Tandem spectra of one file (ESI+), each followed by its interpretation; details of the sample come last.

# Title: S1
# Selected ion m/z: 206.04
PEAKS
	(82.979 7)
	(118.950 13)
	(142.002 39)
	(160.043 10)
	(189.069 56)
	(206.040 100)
Likely siloxane background ion. A better scan would help confirm this. It comes off at 190 s.

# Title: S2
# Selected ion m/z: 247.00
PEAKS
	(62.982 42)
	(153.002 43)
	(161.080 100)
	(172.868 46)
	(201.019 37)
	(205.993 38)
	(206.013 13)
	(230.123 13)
Likely inorganic or metal-containing ion. A better scan would help confirm this. It comes off at 189 s.

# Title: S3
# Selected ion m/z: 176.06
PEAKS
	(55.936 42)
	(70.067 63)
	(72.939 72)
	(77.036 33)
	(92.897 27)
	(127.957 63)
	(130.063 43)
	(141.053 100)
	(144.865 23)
Likely inorganic or metal-containing ion. A better scan would help confirm this. It comes off at 189 s.

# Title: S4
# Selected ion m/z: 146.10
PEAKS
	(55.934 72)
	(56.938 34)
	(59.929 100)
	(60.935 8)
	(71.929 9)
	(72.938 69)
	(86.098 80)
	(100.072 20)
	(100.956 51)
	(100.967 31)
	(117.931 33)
Likely inorganic or metal-containing ion. It comes off at 188 s.

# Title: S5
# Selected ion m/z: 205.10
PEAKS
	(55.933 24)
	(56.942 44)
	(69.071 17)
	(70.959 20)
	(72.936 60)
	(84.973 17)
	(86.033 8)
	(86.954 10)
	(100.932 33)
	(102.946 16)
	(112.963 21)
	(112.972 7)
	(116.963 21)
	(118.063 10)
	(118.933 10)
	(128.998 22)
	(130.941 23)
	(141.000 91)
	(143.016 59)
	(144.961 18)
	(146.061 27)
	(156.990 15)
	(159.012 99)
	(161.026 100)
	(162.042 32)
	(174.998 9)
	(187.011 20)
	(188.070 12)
Likely inorganic or metal-containing ion. A better scan would help confirm this. The spectrum may be mixed. It comes off at 188 s.

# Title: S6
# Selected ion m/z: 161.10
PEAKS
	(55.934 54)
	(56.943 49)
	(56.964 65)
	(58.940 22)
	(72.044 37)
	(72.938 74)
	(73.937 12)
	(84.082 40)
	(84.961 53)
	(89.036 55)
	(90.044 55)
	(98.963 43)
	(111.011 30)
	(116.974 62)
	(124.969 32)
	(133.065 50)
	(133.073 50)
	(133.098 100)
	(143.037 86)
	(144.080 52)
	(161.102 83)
Likely inorganic or metal-containing ion. A better scan would help confirm this. It comes off at 188 s.

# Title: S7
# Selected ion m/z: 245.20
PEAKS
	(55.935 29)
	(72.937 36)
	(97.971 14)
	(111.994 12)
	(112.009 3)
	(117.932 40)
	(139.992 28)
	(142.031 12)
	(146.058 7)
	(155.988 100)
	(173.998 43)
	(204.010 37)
Likely inorganic or metal-containing ion. A better scan would help confirm this. It comes off at 189 s.

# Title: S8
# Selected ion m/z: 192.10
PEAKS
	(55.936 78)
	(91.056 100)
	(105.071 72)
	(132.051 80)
Likely inorganic or metal-containing ion. A better scan would help confirm this. The spectrum may be mixed. It comes off at 187 s.

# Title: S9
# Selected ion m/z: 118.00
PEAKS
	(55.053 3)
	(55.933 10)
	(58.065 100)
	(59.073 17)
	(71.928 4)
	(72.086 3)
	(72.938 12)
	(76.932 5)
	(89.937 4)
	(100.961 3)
Likely inorganic or metal-containing ion. A better scan would help confirm this. It comes off at 188 s.

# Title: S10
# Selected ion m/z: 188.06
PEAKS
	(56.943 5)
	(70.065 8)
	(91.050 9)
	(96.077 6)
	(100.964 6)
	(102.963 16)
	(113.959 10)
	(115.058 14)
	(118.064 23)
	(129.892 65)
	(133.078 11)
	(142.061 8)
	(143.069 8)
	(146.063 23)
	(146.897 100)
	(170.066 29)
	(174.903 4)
Likely inorganic or metal-containing ion. A better scan would help confirm this. It comes off at 190 s.

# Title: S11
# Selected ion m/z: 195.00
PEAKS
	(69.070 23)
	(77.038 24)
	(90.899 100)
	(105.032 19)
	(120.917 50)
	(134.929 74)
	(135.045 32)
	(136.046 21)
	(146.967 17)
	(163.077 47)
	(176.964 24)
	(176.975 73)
Likely inorganic or metal-containing ion. It comes off at 189 s.

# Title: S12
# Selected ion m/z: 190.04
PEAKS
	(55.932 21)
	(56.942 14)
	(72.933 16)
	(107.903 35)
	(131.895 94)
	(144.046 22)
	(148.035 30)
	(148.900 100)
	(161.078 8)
Likely inorganic or metal-containing ion. The spectrum may be mixed. It comes off at 190 s.

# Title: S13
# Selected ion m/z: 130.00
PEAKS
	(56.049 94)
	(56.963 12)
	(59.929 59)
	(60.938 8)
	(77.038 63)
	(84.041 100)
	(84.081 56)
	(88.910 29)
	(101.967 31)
Likely inorganic or metal-containing ion. A better scan would help confirm this. It comes off at 188 s.

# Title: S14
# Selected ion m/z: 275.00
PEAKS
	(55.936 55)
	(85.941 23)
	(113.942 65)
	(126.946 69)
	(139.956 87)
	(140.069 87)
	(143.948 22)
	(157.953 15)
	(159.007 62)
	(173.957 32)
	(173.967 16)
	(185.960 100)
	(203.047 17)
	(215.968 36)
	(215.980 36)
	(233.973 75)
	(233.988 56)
Likely inorganic or metal-containing ion. A better scan would help confirm this. It comes off at 189 s.

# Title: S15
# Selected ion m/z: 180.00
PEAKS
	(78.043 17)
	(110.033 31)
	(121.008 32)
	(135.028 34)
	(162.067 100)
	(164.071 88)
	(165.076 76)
Likely inorganic or metal-containing ion. A better scan would help confirm this. It comes off at 188 s.

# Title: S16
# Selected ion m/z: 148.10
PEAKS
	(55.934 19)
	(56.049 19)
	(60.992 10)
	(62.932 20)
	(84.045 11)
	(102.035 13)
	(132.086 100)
Likely inorganic or metal-containing ion. A better scan would help confirm this. It comes off at 187 s.

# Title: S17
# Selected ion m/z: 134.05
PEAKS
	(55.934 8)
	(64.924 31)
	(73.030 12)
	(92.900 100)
Likely inorganic or metal-containing ion. A better scan would help confirm this. It comes off at 187 s.

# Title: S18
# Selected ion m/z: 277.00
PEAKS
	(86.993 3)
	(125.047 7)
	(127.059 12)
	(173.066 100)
Likely inorganic or metal-containing ion. A better scan would help confirm this. It comes off at 188 s.

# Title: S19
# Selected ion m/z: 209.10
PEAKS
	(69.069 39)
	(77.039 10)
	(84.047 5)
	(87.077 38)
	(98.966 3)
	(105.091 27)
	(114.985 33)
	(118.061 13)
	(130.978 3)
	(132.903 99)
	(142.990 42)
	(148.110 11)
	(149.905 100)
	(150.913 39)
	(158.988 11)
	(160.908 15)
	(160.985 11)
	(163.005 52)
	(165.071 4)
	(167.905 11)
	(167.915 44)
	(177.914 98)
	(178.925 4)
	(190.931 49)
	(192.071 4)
Likely inorganic or metal-containing ion. It comes off at 189 s.

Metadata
Organism: Mus musculus
Instrument: ABI Sciex 5600 TripleTOF
Sample: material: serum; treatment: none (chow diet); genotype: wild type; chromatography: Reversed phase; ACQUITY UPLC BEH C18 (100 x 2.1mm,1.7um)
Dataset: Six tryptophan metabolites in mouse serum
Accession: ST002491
